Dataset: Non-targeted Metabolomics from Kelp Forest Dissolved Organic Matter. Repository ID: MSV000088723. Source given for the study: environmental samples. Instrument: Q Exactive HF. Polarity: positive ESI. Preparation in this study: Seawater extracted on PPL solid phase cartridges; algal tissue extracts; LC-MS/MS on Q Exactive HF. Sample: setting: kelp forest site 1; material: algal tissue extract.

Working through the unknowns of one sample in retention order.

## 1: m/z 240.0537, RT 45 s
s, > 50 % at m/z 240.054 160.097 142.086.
Ion C7H14NO6S+, likely [M+H]+ of C7H13NO6S; structure open. (p = 0.86).
Fragment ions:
- 240.054 = precursor
- 160.097 = C7H14NO3+
- 142.086 = C7H12NO2+

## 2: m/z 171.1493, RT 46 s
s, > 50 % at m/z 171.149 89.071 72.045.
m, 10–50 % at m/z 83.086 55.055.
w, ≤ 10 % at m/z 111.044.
Ion C9H19N2O+, likely [M+H]+ of C9H18N2O; structure open. (p = 0.90).
Fragment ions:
- 171.149 = precursor
- 89.071 = C3H9N2O+
- 83.086 = C6H11+
- 72.045 = C3H6NO+
- 55.055 = C4H7+
Candidates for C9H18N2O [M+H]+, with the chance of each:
- 3-Cyclohexyl-1,1-dimethylurea, CN(C)C(=O)NC1CCCCC1: 14%
- other: 86%

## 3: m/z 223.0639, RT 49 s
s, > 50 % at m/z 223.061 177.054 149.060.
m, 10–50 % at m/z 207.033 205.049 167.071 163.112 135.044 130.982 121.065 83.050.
By mass alone: 121.065 C8H9O+, 83.050 C5H7O+. No confident formula. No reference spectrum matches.

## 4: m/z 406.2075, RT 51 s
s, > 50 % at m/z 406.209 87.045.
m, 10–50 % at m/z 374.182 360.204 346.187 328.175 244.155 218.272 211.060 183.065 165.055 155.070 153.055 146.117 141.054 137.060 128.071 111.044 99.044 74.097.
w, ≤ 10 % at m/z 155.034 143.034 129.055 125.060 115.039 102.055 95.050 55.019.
Tentative composition C18H32NO9+. (p = 0.69).
Fragment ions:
- 406.209 = precursor
- 374.182 = C17H28NO8+
- 360.204 = C17H30NO7+
- 346.187 = C16H28NO7+
- 244.155 = C12H22NO4+
- 183.065 = C9H11O4+
- 165.055 = C9H9O3+
- 155.070 = C8H11O3+
- 155.034 = C7H7O4+
- 153.055 = C8H9O3+
- 146.117 = C7H16NO2+
- 143.034 = C6H7O4+
- 141.054 = C7H9O3+
- 137.060 = C8H9O2+
- 129.055 = C6H9O3+
- 128.071 = C6H10NO2+
- 125.060 = C7H9O2+
- 115.039 = C5H7O3+
- 111.044 = C6H7O2+
- 102.055 = C4H8NO2+
- 99.044 = C5H7O2+
- 95.050 = C6H7O+
- 87.045 = C4H7O2+
- 74.097 = C4H12N+
- 55.019 = C3H3O+

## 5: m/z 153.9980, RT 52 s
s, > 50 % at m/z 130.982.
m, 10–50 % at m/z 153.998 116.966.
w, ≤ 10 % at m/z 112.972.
Likely inorganic or metal-containing ion. (p = 0.80)

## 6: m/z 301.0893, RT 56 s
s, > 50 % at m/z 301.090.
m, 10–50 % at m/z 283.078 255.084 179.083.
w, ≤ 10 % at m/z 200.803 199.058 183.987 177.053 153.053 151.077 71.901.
Tentative composition C11H18NaO8+. (p = 0.75).
Fragment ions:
- 301.090 = precursor
- 255.084 = C10H16NaO6+
- 199.058 = C7H12NaO5+
- 177.053 = C8H10NaO3+
- 153.053 = C6H10NaO3+
- 151.077 = C9H11O2+

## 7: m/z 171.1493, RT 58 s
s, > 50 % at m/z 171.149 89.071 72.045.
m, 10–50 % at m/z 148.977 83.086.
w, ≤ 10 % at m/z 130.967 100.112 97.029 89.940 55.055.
Ion C9H19N2O+, likely [M+H]+ of C9H18N2O; structure open. (p = 0.89).
Fragment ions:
- 171.149 = precursor
- 89.071 = C3H9N2O+
- 83.086 = C6H11+
- 72.045 = C3H6NO+
- 55.055 = C4H7+
Candidates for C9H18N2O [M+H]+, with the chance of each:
- 3-Cyclohexyl-1,1-dimethylurea, CN(C)C(=O)NC1CCCCC1: 14%
- other: 86%

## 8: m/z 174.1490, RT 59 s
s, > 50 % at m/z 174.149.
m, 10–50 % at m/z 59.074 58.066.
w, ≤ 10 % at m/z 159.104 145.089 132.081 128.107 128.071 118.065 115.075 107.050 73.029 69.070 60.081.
Ion C9H20NO2+, likely [M+H]+ of C9H19NO2; structure open. Class: Carboxylic acids and derivatives. (p = 0.73).
Fragment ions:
- 174.149 = precursor
- 128.107 = C7H14NO+
- 115.075 = C6H11O2+
- 69.070 = C5H9+
- 60.081 = C3H10N+
- 58.066 = C3H8N+
Candidates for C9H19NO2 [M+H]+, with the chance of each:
- [(1S)-1-carboxy-3-methylbutyl]-trimethylazanium, CC(C)CC(C(=O)[O-])[N+](C)(C)C: 25%
- 1-carboxypentyl(trimethyl)azanium, CCCCC(C(=O)[O-])[N+](C)(C)C (in silico): 3%
- other: 72%

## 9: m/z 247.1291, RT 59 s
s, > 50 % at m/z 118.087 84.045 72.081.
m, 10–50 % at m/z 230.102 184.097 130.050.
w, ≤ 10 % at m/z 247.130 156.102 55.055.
Likely gamma-glutamylvaline, CC(C)C(NC(=O)CCC(N)C(=O)O)C(=O)O (C10H18N2O5, [M+H]+). Class: Carboxylic acids and derivatives. (p = 0.71).
Fragment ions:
- 247.130 = precursor
- 230.102 = C10H16NO5+
- 184.097 = C9H14NO3+
- 156.102 = C8H14NO2+
- 130.050 = C5H8NO3+
- 118.087 = C5H12NO2+
- 84.045 = C4H6NO+
- 72.081 = C4H10N+ valine immonium
Candidates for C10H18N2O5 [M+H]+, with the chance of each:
- gamma-glutamylvaline, CC(C)C(NC(=O)CCC(N)C(=O)O)C(=O)O: 71%
- 2-amino-5-[[(1S)-1-carboxybutyl]amino]-5-oxopentanoic acid, CCCC(NC(=O)CCC(N)C(=O)O)C(=O)O: 4%
- other: 25%

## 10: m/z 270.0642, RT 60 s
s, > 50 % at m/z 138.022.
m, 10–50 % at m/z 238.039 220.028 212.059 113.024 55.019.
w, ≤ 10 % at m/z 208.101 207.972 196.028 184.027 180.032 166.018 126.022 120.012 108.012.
Ion C8H16NO7S+, likely [M+H]+ of C8H15NO7S; structure open. (p = 0.84).
Fragment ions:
- 238.039 = C7H12NO6S+
- 220.028 = C7H10NO5S+
- 212.059 = C6H14NO5S+
- 196.028 = C5H10NO5S+
- 184.027 = C4H10NO5S+
- 180.032 = C5H10NO4S+
- 166.018 = C4H8NO4S+
- 138.022 = C3H8NO3S+
- 126.022 = C2H8NO3S+
- 120.012 = C3H6NO2S+
- 113.024 = C5H5O3+
- 108.012 = C2H6NO2S+
- 55.019 = C3H3O+

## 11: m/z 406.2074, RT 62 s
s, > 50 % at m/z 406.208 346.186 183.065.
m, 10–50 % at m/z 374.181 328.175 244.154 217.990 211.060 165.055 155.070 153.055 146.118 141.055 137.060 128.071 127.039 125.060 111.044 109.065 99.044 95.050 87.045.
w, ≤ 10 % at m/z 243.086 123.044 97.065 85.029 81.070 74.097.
Tentative composition C18H32NO9+. (p = 0.69).
Fragment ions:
- 406.208 = precursor
- 244.154 = C12H22NO4+
- 243.086 = C11H15O6+
- 211.060 = C10H11O5+
- 183.065 = C9H11O4+
- 165.055 = C9H9O3+
- 155.070 = C8H11O3+
- 153.055 = C8H9O3+
- 146.118 = C7H16NO2+
- 141.055 = C7H9O3+
- 137.060 = C8H9O2+
- 128.071 = C6H10NO2+
- 127.039 = C6H7O3+
- 125.060 = C7H9O2+
- 123.044 = C7H7O2+
- 111.044 = C6H7O2+
- 109.065 = C7H9O+
- 99.044 = C5H7O2+
- 97.065 = C6H9O+
- 95.050 = C6H7O+
- 87.045 = C4H7O2+
- 85.029 = C4H5O2+
- 81.070 = C6H9+
- 74.097 = C4H12N+

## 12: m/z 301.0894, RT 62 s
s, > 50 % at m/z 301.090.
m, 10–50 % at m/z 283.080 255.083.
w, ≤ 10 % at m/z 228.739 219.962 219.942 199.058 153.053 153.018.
Tentatively 2-(2-phenylsulfanyl-5-propanoylphenyl)acetic acid, CCC(=O)c1ccc(Sc2ccccc2)c(CC(=O)O)c1 (C17H16O3S, [M+H]+).

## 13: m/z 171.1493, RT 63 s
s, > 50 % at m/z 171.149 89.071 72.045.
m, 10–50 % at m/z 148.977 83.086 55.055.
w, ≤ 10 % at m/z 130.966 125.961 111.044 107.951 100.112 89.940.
Ion C9H19N2O+, likely [M+H]+ of C9H18N2O; structure open. (p = 0.89).
Fragment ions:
- 171.149 = precursor
- 89.071 = C3H9N2O+
- 83.086 = C6H11+
- 72.045 = C3H6NO+
- 55.055 = C4H7+
Candidates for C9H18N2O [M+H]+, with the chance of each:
- 3-Cyclohexyl-1,1-dimethylurea, CN(C)C(=O)NC1CCCCC1: 14%
- other: 86%

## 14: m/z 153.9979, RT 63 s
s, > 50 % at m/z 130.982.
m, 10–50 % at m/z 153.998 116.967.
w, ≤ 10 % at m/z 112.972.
Likely inorganic or metal-containing ion. (p = 0.80)

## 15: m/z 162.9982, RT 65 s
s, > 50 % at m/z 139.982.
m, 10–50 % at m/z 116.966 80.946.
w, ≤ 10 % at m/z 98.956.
Likely inorganic or metal-containing ion. (p = 0.80)
